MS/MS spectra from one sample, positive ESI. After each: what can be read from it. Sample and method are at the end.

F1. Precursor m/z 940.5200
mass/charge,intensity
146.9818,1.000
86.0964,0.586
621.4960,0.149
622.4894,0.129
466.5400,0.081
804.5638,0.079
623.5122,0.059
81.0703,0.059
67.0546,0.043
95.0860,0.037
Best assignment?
Small ions: 86.0964 C5H12N+, 81.0703 C6H9+. Possible markers: 86.0964 (leucine or isoleucine immonium). It comes off at 392 s.

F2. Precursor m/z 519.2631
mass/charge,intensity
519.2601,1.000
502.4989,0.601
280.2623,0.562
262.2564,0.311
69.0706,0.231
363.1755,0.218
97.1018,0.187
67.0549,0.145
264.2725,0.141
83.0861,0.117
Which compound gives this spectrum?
Small ions: 97.1018 C7H13+, 83.0861 C6H11+, 69.0706 C5H9+, 67.0549 C5H7+. It comes off at 393 s.

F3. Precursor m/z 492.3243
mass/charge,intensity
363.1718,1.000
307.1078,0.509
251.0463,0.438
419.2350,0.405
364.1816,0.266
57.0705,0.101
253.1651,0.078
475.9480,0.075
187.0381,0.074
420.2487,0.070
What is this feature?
Tentatively bis(2,4-ditert-butylphenyl) hydrogen phosphate, CC(C)(C)c1ccc(OP(=O)(O)Oc2ccc(C(C)(C)C)cc2C(C)(C)C)c(C(C)(C)C)c1 (C28H43O4P, [M+NH4]+). Likely class: Organic phosphoric acids and derivatives. It comes off at 393 s.
Possible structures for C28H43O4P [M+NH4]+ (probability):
  bis(2,4-ditert-butylphenyl) hydrogen phosphate, CC(C)(C)c1ccc(OP(=O)(O)Oc2ccc(C(C)(C)C)cc2C(C)(C)C)c(C(C)(C)C)c1: 0.62
  bis(2,6-ditert-butylphenyl) hydrogen phosphate, CC(C)(C)c1cccc(C(C)(C)C)c1OP(=O)(O)Oc1c(C(C)(C)C)cccc1C(C)(C)C: 0.04
  bis(3,5-ditert-butylphenyl) hydrogen phosphate, CC(C)(C)c1cc(OP(=O)(O)Oc2cc(C(C)(C)C)cc(C(C)(C)C)c2)cc(C(C)(C)C)c1: 0.03
  something else: 0.31
Peaks:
  57.0705 = C4H9+
  251.0463 = C12H12O4P+
  307.1078 = C16H20O4P+
  363.1718 = C20H28O4P+
  364.1816 = C20H29O4P+•
  419.2350 = C24H36O4P+ loss of C4H11N

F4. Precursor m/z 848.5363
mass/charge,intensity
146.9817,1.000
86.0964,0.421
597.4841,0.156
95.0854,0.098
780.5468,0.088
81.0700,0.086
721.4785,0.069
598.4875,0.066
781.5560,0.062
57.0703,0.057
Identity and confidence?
Tentative composition C45H80NNaO10P+. Another ion of the same compound would help confirm this. It comes off at 394 s.
Peaks:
  57.0703 = C4H9+
  81.0700 = C6H9+
  86.0964 = C5H12N+
  95.0854 = C7H11+
  146.9817 = C2H5NaO4P+

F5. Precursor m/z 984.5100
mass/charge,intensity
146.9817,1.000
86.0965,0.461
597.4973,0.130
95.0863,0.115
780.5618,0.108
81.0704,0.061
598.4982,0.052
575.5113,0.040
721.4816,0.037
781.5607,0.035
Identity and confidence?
Small ions: 95.0863 C7H11+, 86.0965 C5H12N+, 81.0704 C6H9+. Possible markers: 86.0965 (leucine or isoleucine immonium). It comes off at 394 s.

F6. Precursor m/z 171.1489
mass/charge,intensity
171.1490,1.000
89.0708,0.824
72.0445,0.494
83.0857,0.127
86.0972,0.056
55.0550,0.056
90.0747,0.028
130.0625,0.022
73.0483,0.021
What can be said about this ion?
Likely formula C9H18N2O ([M+H]+, ion C9H19N2O+). It comes off at 394 s.
Possible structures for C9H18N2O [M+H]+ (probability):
  3-Cyclohexyl-1,1-dimethylurea, CN(C)C(=O)NC1CCCCC1: 0.28
  something else: 0.72
Peaks:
  55.0550 = C4H7+
  72.0445 = C3H6NO+ loss of C6H13N
  83.0857 = C6H11+ loss of C3H8N2O
  86.0972 = C5H12N+ loss of C4H7NO
  89.0708 = C3H9N2O+ loss of C6H10
  171.1490 = C9H19N2O+ precursor

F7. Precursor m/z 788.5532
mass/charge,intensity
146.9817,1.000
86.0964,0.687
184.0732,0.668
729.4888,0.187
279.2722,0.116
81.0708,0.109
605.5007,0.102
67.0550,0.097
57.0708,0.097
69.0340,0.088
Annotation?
Likely formula C44H80NO7P ([M+Na]+, ion C44H80NNaO7P+). Likely class: Glycerophospholipids. It comes off at 396 s.
Peaks:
  57.0708 = C4H9+
  67.0550 = C5H7+
  69.0340 = C4H5O+
  81.0708 = C6H9+
  86.0964 = C5H12N+
  146.9817 = C2H5NaO4P+

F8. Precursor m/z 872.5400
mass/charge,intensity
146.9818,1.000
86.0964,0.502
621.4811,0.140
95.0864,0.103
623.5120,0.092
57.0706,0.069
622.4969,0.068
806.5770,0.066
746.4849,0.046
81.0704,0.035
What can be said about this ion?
Small ions: 95.0864 C7H11+, 86.0964 C5H12N+, 57.0706 C4H9+. It comes off at 396 s.

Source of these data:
Species: Homo sapiens
Instrument: Q Exactive
Study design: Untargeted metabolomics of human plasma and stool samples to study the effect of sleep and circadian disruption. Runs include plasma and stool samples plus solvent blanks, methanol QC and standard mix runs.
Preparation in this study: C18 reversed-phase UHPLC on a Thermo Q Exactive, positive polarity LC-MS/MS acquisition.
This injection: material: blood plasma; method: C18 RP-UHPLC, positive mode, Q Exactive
Dataset: ONR HumanStudy
Tags: Sleep
